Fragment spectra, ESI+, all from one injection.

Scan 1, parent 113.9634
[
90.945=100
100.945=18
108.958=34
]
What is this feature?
Reads as iron adduct ion (FeC2H4NO+). Retention 684 s.

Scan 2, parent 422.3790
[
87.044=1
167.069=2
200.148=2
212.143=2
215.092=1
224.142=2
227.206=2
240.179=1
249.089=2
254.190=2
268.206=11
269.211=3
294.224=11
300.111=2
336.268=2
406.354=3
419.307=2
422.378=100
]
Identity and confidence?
Best ion formula, uncertain: C30H48N+. Retention 699 s.

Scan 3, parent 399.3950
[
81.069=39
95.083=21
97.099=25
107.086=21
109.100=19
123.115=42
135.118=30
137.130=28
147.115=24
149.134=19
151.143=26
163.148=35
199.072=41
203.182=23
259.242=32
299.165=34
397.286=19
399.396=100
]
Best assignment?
Small ions: 163.148 C12H19+, 107.086 C8H11+, 81.069 C6H9+. No formula scored well. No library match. Retention 700 s.

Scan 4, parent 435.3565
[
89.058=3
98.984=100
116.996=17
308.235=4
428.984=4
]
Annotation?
Tentatively Tris(2-ethylhexyl)phosphate, CCCCC(CC)COP(=O)(OCC(CC)CCCC)OCC(CC)CCCC or a related isomer (C24H51O4P, [M+H]+). Likely class: Organic phosphoric acids and derivatives. This scan alone may not settle the call. Retention 711 s.
Candidates for C24H51O4P [M+H]+, with the chance of each: Tris(2-ethylhexyl)phosphate, CCCCC(CC)COP(=O)(OCC(CC)CCCC)OCC(CC)CCCC: 0.35; none of these: 0.65
Peak assignments: 98.984 H4O4P+

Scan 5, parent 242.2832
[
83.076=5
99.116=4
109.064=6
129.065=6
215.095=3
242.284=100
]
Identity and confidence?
Best ion formula, uncertain: C16H36N+. Retention 712 s.

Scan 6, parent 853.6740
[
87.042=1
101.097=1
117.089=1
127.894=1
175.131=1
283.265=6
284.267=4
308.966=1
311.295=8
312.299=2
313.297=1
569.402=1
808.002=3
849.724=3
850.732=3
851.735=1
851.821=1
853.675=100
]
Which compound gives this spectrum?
Ion formula C48H94NaO10+; adduct and structure open. This ion alone may not settle the call. Retention 713 s.

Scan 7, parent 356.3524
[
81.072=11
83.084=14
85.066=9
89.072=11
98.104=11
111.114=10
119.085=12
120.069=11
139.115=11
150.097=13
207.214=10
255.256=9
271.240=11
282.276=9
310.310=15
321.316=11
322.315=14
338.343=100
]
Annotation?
Likely formula C22H45NO2 ([M+H]+, ion C22H46NO2+). Retention 715 s.
Peak assignments: 83.084 C6H11+; 119.085 C9H11+; 310.310 C20H40NO+ (C2H6O lost); 321.316 C22H41O+ (H2O + NH3 lost); 338.343 C22H44NO+ (H2O lost)

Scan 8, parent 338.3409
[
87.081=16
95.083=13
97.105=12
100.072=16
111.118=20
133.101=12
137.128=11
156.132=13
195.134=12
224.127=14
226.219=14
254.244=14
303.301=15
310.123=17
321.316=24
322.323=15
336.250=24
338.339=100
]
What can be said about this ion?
Best ion formula, uncertain: C22H44NO+. Retention 716 s.

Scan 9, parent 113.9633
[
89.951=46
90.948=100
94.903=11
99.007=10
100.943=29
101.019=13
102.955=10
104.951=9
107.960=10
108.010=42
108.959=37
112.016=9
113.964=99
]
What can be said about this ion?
Reads as inorganic or metal-containing ion. Retention 763 s.

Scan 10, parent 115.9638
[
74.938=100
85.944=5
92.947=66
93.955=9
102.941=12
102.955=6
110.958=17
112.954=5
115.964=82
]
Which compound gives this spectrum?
Reads as inorganic or metal-containing ion. Retention 765 s.

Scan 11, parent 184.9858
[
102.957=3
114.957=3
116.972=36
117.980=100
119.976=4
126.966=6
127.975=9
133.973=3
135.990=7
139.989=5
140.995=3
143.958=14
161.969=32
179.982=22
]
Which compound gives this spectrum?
Reads as inorganic or metal-containing ion. Retention 767 s.

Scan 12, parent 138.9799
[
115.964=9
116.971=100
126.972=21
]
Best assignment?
Reads as inorganic or metal-containing ion. Retention 768 s.

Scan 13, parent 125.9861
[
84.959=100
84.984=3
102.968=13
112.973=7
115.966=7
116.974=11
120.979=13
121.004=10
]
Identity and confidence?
Reads as inorganic or metal-containing ion. Retention 774 s.

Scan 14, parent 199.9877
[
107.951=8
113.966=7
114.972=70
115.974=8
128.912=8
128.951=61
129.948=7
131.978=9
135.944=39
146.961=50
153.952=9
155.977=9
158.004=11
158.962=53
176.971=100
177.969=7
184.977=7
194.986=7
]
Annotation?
Reads as inorganic or metal-containing ion. Retention 775 s.

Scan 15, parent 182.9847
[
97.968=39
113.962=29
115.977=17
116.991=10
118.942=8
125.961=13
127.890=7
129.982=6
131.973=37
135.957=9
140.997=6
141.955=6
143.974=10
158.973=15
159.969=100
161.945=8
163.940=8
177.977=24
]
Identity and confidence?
Reads as inorganic or metal-containing ion. Retention 777 s.

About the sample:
Species: Homo sapiens
Acquired on: maXis
Sample: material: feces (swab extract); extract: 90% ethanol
Study: AMG 500 09202016
MassIVE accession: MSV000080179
